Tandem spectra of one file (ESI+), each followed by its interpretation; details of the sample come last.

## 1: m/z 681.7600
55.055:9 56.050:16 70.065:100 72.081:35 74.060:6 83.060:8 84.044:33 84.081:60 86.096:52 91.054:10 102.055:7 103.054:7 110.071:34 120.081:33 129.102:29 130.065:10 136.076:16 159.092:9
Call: Fragments with one fitting formula: 159.092 C10H11N2+, 136.076 C8H10NO+, 130.065 C9H8N+, 129.102 C6H13N2O+, 120.081 C8H10N+, 110.071 C5H8N3+, 103.054 C8H7+, 102.055 C4H8NO2+, 91.054 C7H7+, 86.096 C5H12N+, 84.081 C5H10N+, 84.044 C4H6NO+, 83.060 C4H7N2+, 74.060 C3H8NO+, 72.081 C4H10N+, 70.065 C4H8N+, 56.050 C3H6N+, 55.055 C4H7+. Retention time: 148 s.

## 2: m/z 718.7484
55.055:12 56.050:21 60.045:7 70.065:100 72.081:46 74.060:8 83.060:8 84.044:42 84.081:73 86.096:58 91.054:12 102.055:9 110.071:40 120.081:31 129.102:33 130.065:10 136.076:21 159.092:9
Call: Fragments with one fitting formula: 159.092 C10H11N2+, 136.076 C8H10NO+, 130.065 C9H8N+, 129.102 C6H13N2O+, 120.081 C8H10N+, 110.071 C5H8N3+, 102.055 C4H8NO2+, 91.054 C7H7+, 86.096 C5H12N+, 84.081 C5H10N+, 84.044 C4H6NO+, 83.060 C4H7N2+, 74.060 C3H8NO+, 72.081 C4H10N+, 70.065 C4H8N+, 60.045 C2H6NO+, 56.050 C3H6N+, 55.055 C4H7+. Retention time: 149 s.

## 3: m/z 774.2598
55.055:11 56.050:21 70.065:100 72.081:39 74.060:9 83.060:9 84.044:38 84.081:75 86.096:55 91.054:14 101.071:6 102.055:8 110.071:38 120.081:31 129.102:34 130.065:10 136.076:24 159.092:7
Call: Fragments with one fitting formula: 159.092 C10H11N2+, 136.076 C8H10NO+, 130.065 C9H8N+, 129.102 C6H13N2O+, 120.081 C8H10N+, 110.071 C5H8N3+, 102.055 C4H8NO2+, 101.071 C4H9N2O+, 91.054 C7H7+, 86.096 C5H12N+, 84.081 C5H10N+, 84.044 C4H6NO+, 83.060 C4H7N2+, 74.060 C3H8NO+, 72.081 C4H10N+, 70.065 C4H8N+, 56.050 C3H6N+, 55.055 C4H7+. Retention time: 148 s.

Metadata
Species: Mus musculus
Instrument: Q Exactive
Preparation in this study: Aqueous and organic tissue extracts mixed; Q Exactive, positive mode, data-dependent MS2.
Extract: aqueous and organic extracts mixed
Method: Q Exactive, positive mode, ddMS2
Material: oesophagus tissue
Data set: Mice GIMap Oesophagus Positive
Repository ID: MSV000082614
